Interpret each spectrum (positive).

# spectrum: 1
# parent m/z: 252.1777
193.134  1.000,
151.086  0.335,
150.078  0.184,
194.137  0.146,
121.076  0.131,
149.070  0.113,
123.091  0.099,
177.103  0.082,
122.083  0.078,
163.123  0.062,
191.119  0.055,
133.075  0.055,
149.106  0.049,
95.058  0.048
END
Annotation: Ion formula probably C12H22N5O+. A better scan would help confirm this. Confidence 0.67. It comes off at 3.7 min.
Chance of each structure for C12H21N5O [M+H]+: CC(C)C1C(=O)C(CCCNC(=N)N)=NC=C1N 13%; CCC(C)c1ncc(CCCNC(=N)N)[nH]c1=O (in silico) 5%; Arglecin, CC(C)Cc1ncc(CCCNC(=N)N)[nH]c1=O 4%; not listed 78%

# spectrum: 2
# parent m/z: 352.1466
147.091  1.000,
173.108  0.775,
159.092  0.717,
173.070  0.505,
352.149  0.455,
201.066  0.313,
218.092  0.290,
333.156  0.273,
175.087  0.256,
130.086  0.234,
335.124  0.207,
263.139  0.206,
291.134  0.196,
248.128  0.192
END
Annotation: Main product ions: 173.108 C11H13N2+, 173.070 C10H9N2O+, 159.092 C10H11N2+, 147.091 C9H11N2+. Tentatively Cc1cc2nc(C(N)=O)c(=O)n(CC(O)C(O)C(O)CO)c2cc1C (C16H21N3O6, [M+H]+). Confidence 0.57. It comes off at 4.2 min.
Chance of each structure for C16H21N3O6 [M+H]+: Cc1cc2nc(C(N)=O)c(=O)n(CC(O)C(O)C(O)CO)c2cc1C 57%; Cc1ccc2nc(C(N)=O)c(=O)n(CC(O)C(O)C(O)CO)c2c1C 8%; not listed 35%

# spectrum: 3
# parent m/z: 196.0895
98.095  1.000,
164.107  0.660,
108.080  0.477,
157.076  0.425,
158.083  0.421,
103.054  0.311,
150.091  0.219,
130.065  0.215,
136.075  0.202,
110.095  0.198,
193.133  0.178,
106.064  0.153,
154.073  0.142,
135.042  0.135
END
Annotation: Unknown. It comes off at 4.0 min.

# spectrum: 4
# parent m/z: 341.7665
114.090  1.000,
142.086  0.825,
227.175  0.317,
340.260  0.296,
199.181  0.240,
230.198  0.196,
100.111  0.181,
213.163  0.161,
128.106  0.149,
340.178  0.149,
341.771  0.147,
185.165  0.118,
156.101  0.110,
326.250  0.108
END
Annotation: By mass alone: 100.111 C6H14N+. It comes off at 5.2 min.

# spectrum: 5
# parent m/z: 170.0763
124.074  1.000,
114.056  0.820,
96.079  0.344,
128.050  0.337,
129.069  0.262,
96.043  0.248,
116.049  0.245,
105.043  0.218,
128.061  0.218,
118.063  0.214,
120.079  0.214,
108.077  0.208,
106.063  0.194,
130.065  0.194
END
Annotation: No confident match or formula. It comes off at 3.6 min.

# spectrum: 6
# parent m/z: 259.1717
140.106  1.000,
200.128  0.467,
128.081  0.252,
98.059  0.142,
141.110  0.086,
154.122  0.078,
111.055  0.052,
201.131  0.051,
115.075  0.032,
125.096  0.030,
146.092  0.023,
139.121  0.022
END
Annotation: Ranked ion formulas (unconfirmed): C11H23N4O3+ 0.10. It comes off at 3.5 min.

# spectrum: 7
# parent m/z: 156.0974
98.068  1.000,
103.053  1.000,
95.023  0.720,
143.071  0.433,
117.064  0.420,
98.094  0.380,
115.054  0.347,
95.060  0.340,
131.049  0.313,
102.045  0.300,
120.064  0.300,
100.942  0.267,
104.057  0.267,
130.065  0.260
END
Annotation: No annotation. It comes off at 3.7 min.

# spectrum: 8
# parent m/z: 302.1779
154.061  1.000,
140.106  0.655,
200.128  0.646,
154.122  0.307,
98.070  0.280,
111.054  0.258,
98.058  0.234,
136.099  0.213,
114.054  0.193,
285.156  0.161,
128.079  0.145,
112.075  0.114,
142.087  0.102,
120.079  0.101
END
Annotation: Ranked ion formulas (unconfirmed): C15H28NO3S+ 0.14. It comes off at 3.8 min.

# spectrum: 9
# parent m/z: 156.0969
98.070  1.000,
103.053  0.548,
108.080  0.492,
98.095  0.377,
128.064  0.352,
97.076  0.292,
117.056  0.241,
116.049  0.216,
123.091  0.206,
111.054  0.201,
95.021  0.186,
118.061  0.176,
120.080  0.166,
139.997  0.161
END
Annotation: Not annotated. It comes off at 3.6 min.

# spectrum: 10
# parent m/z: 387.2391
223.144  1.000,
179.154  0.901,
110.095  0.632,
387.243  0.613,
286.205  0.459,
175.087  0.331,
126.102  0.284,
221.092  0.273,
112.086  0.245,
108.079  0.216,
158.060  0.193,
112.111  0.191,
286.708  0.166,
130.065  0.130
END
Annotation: By mass alone: 112.111 C7H14N+. It comes off at 3.9 min.

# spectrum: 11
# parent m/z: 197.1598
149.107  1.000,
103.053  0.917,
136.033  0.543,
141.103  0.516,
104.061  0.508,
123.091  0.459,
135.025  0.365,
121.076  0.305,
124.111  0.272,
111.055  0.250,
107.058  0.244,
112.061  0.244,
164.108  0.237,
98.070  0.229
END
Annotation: Unassigned. It comes off at 4.2 min.

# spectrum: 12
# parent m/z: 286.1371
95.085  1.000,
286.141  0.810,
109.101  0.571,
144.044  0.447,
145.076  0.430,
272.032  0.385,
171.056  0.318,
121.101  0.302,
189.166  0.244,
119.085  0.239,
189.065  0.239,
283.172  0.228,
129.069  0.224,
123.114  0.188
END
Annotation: Ion formula probably C15H21NNaO3+. This ion alone may not settle the call. Confidence 0.63. It comes off at 7.8 min.

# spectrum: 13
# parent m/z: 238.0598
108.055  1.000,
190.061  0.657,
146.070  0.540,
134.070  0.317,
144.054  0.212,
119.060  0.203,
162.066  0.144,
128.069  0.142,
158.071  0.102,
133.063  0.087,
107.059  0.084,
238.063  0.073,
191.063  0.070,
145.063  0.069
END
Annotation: Assigned ions: 190.061 C9H8N3O2+, 146.070 C8H8N3+, 144.054 C8H6N3+, 134.070 C7H8N3+, 119.060 C7H7N2+, 108.055 C5H6N3+. Likely formula C10H11N3O2S ([M+H]+, ion C10H12N3O2S+). Confidence 0.77. It comes off at 3.9 min.

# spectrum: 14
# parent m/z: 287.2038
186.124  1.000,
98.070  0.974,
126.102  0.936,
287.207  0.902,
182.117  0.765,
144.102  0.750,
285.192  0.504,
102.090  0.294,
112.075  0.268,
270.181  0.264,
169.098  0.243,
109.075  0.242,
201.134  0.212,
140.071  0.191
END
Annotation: Ranked ion formulas (unconfirmed): C13H27N4O3+ 0.64. Top candidate: [M+H]+ of C13H26N4O3. Assuming C13H27N4O3+: assigned ions: 186.124 C8H16N3O2+, 126.102 C6H12N3+, 98.070 C4H8N3+. It comes off at 3.7 min.

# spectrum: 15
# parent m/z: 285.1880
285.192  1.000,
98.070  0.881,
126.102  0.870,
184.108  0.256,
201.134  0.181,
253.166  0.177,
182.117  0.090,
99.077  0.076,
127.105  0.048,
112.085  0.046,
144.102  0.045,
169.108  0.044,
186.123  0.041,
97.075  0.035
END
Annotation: Ranked ion formulas (unconfirmed): C13H25N4O3+ 0.55. Top candidate: [M+H]+ of C13H24N4O3. Assuming C13H25N4O3+: peaks explained: 126.102 C6H12N3+, 98.070 C4H8N3+. It comes off at 3.4 min.

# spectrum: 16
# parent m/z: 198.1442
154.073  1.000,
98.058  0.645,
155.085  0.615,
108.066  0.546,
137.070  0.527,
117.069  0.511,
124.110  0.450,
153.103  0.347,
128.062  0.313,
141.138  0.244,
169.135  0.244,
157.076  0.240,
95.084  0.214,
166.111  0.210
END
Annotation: By mass alone: 141.138 C8H17N2+. It comes off at 7.4 min.

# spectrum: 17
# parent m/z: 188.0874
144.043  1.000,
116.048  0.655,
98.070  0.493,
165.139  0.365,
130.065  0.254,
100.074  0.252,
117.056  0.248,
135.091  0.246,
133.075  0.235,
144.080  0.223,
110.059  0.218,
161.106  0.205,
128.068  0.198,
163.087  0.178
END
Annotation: No annotation. It comes off at 3.8 min.

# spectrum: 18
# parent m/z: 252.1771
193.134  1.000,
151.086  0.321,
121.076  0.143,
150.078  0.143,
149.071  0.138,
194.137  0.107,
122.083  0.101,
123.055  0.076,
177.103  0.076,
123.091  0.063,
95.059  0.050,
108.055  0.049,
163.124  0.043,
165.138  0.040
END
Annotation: Ion formula probably C12H22N5O+. A better scan would help confirm this. Confidence 0.56. It comes off at 3.7 min.
Chance of each structure for C12H21N5O [M+H]+: CC(C)C1C(=O)C(CCCNC(=N)N)=NC=C1N 12%; CCC(C)c1ncc(CCCNC(=N)N)[nH]c1=O (in silico) 5%; Arglecin, CC(C)Cc1ncc(CCCNC(=N)N)[nH]c1=O 4%; not listed 79%

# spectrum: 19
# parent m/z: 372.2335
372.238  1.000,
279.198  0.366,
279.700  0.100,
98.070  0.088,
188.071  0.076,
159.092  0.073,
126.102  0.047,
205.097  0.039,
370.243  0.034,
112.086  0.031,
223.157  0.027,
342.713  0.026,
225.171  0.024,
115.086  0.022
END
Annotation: By mass alone: 115.086 C5H11N2O+. Ranked ion formulas (unconfirmed): C18H34N3O3S+ 0.10. It comes off at 4.5 min.

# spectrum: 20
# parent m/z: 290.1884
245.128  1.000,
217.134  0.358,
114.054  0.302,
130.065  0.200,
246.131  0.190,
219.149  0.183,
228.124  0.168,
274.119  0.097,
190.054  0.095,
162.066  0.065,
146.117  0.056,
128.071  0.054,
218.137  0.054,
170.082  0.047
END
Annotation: Ranked ion formulas (unconfirmed): C14H29NO3P+ 0.14. It comes off at 5.4 min.

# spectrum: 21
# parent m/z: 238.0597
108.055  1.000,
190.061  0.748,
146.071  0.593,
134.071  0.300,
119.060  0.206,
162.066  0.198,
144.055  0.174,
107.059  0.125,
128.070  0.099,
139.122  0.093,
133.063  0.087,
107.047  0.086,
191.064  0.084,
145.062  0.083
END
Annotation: Assigned ions: 190.061 C9H8N3O2+, 108.055 C5H6N3+. Likely formula C10H11N3O2S ([M+H]+, ion C10H12N3O2S+). Confidence 0.78. It comes off at 4.0 min.

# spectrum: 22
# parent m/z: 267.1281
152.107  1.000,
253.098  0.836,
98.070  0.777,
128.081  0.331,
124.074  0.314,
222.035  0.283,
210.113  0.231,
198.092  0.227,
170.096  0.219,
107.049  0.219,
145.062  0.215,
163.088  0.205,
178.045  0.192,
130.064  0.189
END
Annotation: Unassigned. It comes off at 3.7 min.

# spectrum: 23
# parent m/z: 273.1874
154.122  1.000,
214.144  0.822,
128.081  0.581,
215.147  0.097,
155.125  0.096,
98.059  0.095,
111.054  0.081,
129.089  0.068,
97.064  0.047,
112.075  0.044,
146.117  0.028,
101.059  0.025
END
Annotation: Ranked ion formulas (unconfirmed): C12H25N4O3+ 0.10. It comes off at 4.5 min.

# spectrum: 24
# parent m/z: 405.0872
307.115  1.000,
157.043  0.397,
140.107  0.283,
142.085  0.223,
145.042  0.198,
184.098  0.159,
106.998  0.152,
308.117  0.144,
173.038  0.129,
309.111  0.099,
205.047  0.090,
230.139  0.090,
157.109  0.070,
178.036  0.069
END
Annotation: Fragment formulas: 307.115 C12H23N2O3S2+, 230.139 C11H20NO4+, 184.098 C9H14NO3+, 142.085 C7H12NO2+, 140.107 C8H14NO+. Likely CSSCCNC(=O)CCNC(=O)C(O)C(C)(C)COP(=O)(O)O (C12H25N2O7PS2, [M+H]+). Confidence 0.71. It comes off at 4.1 min.
Chance of each structure for C12H25N2O7PS2 [M+H]+: CSSCCNC(=O)CCNC(=O)C(O)C(C)(C)COP(=O)(O)O 71%; not listed 29%

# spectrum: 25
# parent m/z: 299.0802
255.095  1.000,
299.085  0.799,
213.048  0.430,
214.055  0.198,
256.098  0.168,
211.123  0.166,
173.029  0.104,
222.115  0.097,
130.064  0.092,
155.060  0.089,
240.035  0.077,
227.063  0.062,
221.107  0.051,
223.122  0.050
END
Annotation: Ion formula probably C16H15N2O2S+. Confidence 0.72. It comes off at 4.6 min.

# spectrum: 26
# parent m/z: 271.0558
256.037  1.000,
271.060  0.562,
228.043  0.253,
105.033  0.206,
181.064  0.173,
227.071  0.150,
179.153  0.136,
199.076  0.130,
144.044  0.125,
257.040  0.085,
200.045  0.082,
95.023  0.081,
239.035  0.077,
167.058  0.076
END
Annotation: Ion formula probably C15H11O5+. A better scan would help confirm this. Confidence 0.65. It comes off at 6.9 min.

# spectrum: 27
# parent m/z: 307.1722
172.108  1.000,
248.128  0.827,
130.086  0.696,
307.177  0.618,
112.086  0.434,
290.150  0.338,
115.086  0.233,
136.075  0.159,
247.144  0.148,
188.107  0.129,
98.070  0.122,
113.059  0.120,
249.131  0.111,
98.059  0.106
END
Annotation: Assigned ions: 248.128 C14H18NO3+, 172.108 C7H14N3O2+, 130.086 C6H12NO2+, 112.086 C5H10N3+. Tentatively COC(=O)C(CCCN=C(N)N)NC(=O)Cc1ccccc1 (C15H22N4O3, [M+H]+). Confidence 0.57. It comes off at 4.1 min.
Chance of each structure for C15H22N4O3 [M+H]+: COC(=O)C(CCCN=C(N)N)NC(=O)Cc1ccccc1 57%; not listed 43%

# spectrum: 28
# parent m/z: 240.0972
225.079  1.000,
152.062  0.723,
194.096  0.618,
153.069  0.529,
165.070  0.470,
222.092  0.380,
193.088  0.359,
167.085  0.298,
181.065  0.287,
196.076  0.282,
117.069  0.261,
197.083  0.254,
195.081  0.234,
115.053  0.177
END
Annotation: Fragment formulas: 194.096 C14H12N+, 153.069 C12H9+. Ion formula probably C15H14NO2+. Confidence 0.73. It comes off at 7.8 min.

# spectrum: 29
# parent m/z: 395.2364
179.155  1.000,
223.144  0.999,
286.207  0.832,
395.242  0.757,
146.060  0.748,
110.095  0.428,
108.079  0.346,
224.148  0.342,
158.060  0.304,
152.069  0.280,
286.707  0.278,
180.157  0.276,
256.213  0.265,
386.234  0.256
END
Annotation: Not annotated. It comes off at 3.9 min.

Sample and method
Organism or sample type: Photorhabdus or Xenorhabdus
MS platform: impact
Preparation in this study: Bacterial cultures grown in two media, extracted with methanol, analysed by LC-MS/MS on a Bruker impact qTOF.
Sample: method: Bruker impact qTOF LC-MS/MS; extract: methanol; material: bacterial culture extract
Project: PhotoXeno Thai screen
